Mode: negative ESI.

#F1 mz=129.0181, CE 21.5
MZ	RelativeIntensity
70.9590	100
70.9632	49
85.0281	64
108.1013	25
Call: Likely inorganic or metal-containing ion. This scan alone may not settle the call. Estimated probability 0.78. The spectrum may be mixed. RT 1543 s.

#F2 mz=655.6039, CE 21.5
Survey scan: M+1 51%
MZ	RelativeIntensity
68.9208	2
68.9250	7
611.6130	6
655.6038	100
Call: Likely inorganic or metal-containing ion. This scan alone may not settle the call. Estimated probability 0.78. RT 1543 s.

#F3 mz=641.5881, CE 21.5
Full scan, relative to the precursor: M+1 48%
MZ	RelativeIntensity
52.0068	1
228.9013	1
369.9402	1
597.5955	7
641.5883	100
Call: Tentative composition C43H77O3-. RT 1543 s.

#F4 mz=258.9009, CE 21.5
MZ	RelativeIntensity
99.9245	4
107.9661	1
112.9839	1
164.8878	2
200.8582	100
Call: Likely inorganic or metal-containing ion. This scan alone may not settle the call. Estimated probability 0.78. RT 1544 s.

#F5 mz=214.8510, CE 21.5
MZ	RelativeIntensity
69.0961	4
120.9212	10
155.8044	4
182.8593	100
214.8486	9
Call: Likely inorganic or metal-containing ion. Estimated probability 0.80. The spectrum may be mixed. RT 1537 s.

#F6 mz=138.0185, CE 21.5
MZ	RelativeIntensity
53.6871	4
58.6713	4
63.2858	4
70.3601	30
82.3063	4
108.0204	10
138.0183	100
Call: Likely inorganic or metal-containing ion. This scan alone may not settle the call. Estimated probability 0.78. RT 1543 s.

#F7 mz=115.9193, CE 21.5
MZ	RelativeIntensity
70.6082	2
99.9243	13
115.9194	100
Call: Likely inorganic or metal-containing ion. This scan alone may not settle the call. Estimated probability 0.78. RT 1537 s.

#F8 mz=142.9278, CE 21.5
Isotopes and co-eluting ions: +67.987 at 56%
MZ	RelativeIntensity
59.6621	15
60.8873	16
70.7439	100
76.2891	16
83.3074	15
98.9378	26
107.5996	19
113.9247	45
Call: Likely inorganic or metal-containing ion. This scan alone may not settle the call. Estimated probability 0.78. RT 1541 s.

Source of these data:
Organism: Solanum lycopersicum
Acquired on: Thermo Q Exactive Plus Orbitrap
Treatment: hypoxia (48 h waterlogging)
Method: C30 reversed phase, negative mode
Material: roots
Strain: Moneymaker
Extract: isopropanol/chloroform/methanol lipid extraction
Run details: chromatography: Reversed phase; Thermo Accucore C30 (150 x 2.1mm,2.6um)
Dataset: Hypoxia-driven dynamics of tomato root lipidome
